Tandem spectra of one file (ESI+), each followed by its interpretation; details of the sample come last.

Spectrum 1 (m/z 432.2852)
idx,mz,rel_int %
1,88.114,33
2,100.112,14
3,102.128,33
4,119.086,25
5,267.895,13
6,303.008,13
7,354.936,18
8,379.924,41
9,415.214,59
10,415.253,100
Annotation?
Small ions: 119.086 C9H11+, 102.128 C6H16N+, 100.112 C6H14N+. No confident formula. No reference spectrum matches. Retention time: 16.1 min.

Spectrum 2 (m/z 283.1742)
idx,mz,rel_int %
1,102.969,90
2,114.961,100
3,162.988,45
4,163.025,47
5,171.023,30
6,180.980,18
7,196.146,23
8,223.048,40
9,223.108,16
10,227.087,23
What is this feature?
No confident formula. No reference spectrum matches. Retention time: 16.5 min.

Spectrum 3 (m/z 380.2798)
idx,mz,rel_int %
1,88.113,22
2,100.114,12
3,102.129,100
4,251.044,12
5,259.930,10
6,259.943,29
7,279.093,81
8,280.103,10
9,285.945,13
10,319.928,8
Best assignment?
Small ions: 102.129 C6H16N+, 88.113 C5H14N+. No confident formula. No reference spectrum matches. Retention time: 16.7 min.

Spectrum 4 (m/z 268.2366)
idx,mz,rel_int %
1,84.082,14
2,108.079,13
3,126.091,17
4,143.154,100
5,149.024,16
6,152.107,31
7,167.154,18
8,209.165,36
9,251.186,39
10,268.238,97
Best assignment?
Losses from the precursor: C3H9N to 209.165. Small ions: 143.154 C8H19N2+. No confident formula. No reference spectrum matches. Retention time: 17.9 min.

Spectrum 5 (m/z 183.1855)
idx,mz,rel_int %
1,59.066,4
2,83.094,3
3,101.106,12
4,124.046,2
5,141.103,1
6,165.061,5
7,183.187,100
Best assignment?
Best ion formula, uncertain: C11H23N2+. A better scan would help confirm this. Retention time: 18.0 min.

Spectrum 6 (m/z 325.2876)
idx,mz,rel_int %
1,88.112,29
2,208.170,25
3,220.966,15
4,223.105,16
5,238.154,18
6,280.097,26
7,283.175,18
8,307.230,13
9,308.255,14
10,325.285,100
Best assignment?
Small ions: 88.112 C5H14N+. No confident formula. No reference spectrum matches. Retention time: 18.4 min.

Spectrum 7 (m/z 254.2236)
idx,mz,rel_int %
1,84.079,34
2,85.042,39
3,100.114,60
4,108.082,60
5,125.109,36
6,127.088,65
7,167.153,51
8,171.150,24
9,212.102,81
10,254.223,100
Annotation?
Small ions: 108.082 C7H10N+. No confident formula. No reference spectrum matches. Retention time: 19.5 min.

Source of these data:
Organism or sample type: Homo sapiens
Clinical group: scleroderma, high risk, normal pulmonary pressures
Method: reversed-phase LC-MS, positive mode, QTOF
Material: plasma
Treatment: rest
Study: Metabolomics Workbench ST000763 - GNPS - Untargeted metabolomics and lipidomics of scleroderma PAH discovery cohort
